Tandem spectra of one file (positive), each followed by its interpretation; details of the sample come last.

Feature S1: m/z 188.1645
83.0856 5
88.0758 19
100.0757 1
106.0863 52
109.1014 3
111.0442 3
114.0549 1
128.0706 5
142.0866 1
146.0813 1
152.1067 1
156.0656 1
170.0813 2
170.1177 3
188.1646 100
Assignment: [M+H]+ of C10H21NO2; best candidate, uncertain: Cyclohexyldiethanolamine, OCCN(CCO)C1CCCCC1. Estimated probability 0.68. RT 1.5 min.
Fragment ions: m/z 188.1646 precursor; m/z 109.1014 C8H13+ loss of C2H9NO2; m/z 106.0863 C4H12NO2+ loss of C6H10; m/z 88.0758 C4H10NO+; m/z 83.0856 C6H11+
Ranked candidates for C10H21NO2 [M+H]+: 0.68 Cyclohexyldiethanolamine, OCCN(CCO)C1CCCCC1; 0.32 something else

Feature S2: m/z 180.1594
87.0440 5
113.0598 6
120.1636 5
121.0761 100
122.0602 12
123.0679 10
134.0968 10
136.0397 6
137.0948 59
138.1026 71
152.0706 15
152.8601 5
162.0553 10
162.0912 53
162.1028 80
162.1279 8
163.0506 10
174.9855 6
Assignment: Unknown. RT 2.0 min.

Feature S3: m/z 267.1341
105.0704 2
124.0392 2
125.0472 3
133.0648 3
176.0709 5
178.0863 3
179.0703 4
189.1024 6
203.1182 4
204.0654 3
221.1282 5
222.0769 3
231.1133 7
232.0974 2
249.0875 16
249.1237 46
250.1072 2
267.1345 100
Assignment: Ion formula probably C13H19N2O4+. Estimated probability 0.85. RT 2.3 min.
Fragment ions: m/z 267.1345 precursor; m/z 250.1072 C13H16NO4+ loss of NH3; m/z 249.1237 C13H17N2O3+ loss of H2O; m/z 232.0974 C13H14NO3+ loss of H2O + NH3; m/z 231.1133 C13H15N2O2+ loss of 2 H2O; m/z 222.0769 C11H12NO4+ loss of C2H7N; m/z 221.1282 C12H17N2O2+ loss of CH2O2; m/z 204.0654 C11H10NO3+ loss of C2H9NO; m/z 203.1182 C12H15N2O+ loss of CH2O2 + H2O; m/z 189.1024 C11H13N2O+ loss of C2H6O3; m/z 179.0703 C10H11O3+ loss of C3H8N2O; m/z 178.0863 C10H12NO2+ loss of C3H7NO2; m/z 176.0709 C10H10NO2+ loss of C3H9NO2; m/z 133.0648 C9H9O+; m/z 124.0392 C6H6NO2+; m/z 105.0704 C8H9+

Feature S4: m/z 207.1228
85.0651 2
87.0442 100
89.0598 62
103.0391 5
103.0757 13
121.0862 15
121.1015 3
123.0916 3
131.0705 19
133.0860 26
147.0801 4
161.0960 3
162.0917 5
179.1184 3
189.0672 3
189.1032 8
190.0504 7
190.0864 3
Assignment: [M+H]+ of C9H18O5; best candidate, uncertain: methyl 3-[2-(2-methoxyethoxy)ethoxy]propanoate, COCCOCCOCCC(=O)OC. Estimated probability 0.59. RT 2.6 min.
Fragment ions: m/z 133.0860 C6H13O3+ loss of C3H6O2; m/z 131.0705 C6H11O3+ loss of C3H8O2; m/z 121.0862 C5H13O3+ loss of C4H6O2; m/z 103.0757 C5H11O2+; m/z 103.0391 C4H7O3+; m/z 89.0598 C4H9O2+; m/z 87.0442 C4H7O2+
Ranked candidates for C9H18O5 [M+H]+: 0.59 methyl 3-[2-(2-methoxyethoxy)ethoxy]propanoate, COCCOCCOCCC(=O)OC; 0.41 something else

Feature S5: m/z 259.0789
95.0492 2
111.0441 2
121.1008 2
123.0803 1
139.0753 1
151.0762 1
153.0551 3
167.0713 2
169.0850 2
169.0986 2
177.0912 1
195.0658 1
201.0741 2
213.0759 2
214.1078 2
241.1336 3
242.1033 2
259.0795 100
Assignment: Ion formula probably C9H16NaO7+. Estimated probability 0.57. RT 2.6 min.
Fragment ions: m/z 259.0795 precursor; m/z 201.0741 C7H14NaO5+ loss of C2H2O2; m/z 167.0713 C9H11O3+ loss of H5NaO4; m/z 153.0551 C8H9O3+; m/z 139.0753 C8H11O2+; m/z 123.0803 C8H11O+; m/z 111.0441 C6H7O2+; m/z 95.0492 C6H7O+

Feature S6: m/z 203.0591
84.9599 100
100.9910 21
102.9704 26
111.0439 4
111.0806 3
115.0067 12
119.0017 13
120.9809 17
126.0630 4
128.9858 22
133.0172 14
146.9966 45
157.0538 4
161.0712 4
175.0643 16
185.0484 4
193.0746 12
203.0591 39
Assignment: Probably not a sample metabolite as such: calcium adduct ion, CaC7H15O4+. Estimated probability 0.83. RT 2.7 min.

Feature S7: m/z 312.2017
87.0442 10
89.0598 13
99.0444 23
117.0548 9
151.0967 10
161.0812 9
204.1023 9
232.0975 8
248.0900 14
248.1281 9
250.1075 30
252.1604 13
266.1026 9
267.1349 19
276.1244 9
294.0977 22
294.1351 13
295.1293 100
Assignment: Ion formula probably C13H30NO7+. The call may need more than this one scan. RT 2.9 min.

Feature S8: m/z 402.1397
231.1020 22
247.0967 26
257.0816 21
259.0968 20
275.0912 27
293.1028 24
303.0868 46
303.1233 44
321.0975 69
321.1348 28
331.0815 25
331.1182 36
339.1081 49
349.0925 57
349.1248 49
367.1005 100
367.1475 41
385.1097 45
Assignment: Ion C17H24NO10+, likely [M+NH4]+ of C17H20O10; structure open. Estimated probability 0.95. RT 2.9 min.
Fragment ions: m/z 349.0925 C17H17O8+ loss of 2 H2O + NH3; m/z 339.1081 C16H19O8+ loss of CH5NO2; m/z 331.0815 C17H15O7+ loss of H9NO3; m/z 321.0975 C16H17O7+ loss of CH7NO3; m/z 303.0868 C16H15O6+ loss of CH9NO4; m/z 293.1028 C15H17O6+; m/z 275.0912 C15H15O5+; m/z 259.0968 C15H15O4+; m/z 257.0816 C15H13O4+; m/z 247.0967 C14H15O4+; m/z 231.1020 C14H15O3+

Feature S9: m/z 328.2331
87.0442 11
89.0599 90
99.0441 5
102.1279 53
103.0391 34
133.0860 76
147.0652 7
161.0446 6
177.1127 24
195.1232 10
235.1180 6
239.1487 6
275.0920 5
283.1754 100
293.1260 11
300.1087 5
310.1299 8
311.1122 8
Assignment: Ion formula probably C14H34NO7+. Estimated probability 0.90. RT 3.0 min.
Fragment ions: m/z 283.1754 C12H27O7+ loss of C2H7N; m/z 239.1487 C10H23O6+ loss of C4H11NO; m/z 195.1232 C8H19O5+; m/z 177.1127 C8H17O4+; m/z 161.0446 C6H9O5+; m/z 147.0652 C6H11O4+; m/z 133.0860 C6H13O3+; m/z 103.0391 C4H7O3+; m/z 99.0441 C5H7O2+; m/z 89.0599 C4H9O2+; m/z 87.0442 C4H7O2+

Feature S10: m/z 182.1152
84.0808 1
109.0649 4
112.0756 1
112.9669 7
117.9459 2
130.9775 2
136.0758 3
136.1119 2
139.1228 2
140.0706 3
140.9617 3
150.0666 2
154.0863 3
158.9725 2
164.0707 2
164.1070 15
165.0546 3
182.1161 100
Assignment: Composition C8H17NNaO2+; not identified further. Another ion of the same compound would help confirm this. RT 3.3 min.

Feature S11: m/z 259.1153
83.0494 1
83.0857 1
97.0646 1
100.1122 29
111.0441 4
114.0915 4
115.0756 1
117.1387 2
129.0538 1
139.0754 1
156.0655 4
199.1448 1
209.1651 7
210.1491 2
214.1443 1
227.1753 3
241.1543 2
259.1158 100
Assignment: Ion formula probably C10H20NaO6+. RT 3.3 min.

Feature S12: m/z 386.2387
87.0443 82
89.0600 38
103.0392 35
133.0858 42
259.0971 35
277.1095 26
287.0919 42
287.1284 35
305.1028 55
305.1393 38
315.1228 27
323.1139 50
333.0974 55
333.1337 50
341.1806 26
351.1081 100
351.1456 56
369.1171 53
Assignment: Ion C16H36NO9+, likely [M+NH4]+ of C16H32O9; structure open. Much of the strong signal is not assigned to this ion. RT 3.5 min.

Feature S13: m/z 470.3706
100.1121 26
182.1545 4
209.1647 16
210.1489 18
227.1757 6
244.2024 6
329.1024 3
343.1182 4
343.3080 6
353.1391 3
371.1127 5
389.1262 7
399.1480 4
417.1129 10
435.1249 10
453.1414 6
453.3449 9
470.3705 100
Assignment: Ion C24H48N5O4+, likely [M+H]+ of C24H47N5O4; structure open. Estimated probability 0.90. RT 3.5 min.
Fragment ions: m/z 470.3705 precursor; m/z 453.3449 C24H45N4O4+ loss of NH3; m/z 343.3080 C18H39N4O2+; m/z 244.2024 C12H26N3O2+; m/z 227.1757 C12H23N2O2+; m/z 210.1489 C12H20NO2+; m/z 209.1647 C12H21N2O+; m/z 182.1545 C11H20NO+; m/z 100.1121 C6H14N+

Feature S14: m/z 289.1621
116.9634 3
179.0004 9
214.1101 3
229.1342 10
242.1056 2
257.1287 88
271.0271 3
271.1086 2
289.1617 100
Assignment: Composition C12H26NaO6+; not identified further. Another ion of the same compound would help confirm this. RT 3.6 min.

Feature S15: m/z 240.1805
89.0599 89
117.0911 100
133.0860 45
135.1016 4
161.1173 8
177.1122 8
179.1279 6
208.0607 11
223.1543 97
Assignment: [M+NH4]+ of C10H22O5; best candidate, uncertain: 3,6,9,12-Tetraoxatetradecan-1-ol, CCOCCOCCOCCOCCO. Class: Organooxygen compounds. Estimated probability 0.69. RT 3.6 min.
Fragment ions: m/z 223.1543 C10H23O5+ loss of NH3; m/z 179.1279 C8H19O4+ loss of C2H7NO; m/z 177.1122 C8H17O4+ loss of C2H9NO; m/z 161.1173 C8H17O3+ loss of C2H9NO2; m/z 135.1016 C6H15O3+; m/z 117.0911 C6H13O2+; m/z 89.0599 C4H9O2+
Ranked candidates for C10H22O5 [M+NH4]+: 0.69 3,6,9,12-Tetraoxatetradecan-1-ol, CCOCCOCCOCCOCCO; 0.31 something else

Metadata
Mass spectrometer: Q Exactive
Run type: blank
Project: Moorea2021 Diel PearlJam Recharge
Keywords: Coral reefs, DOM
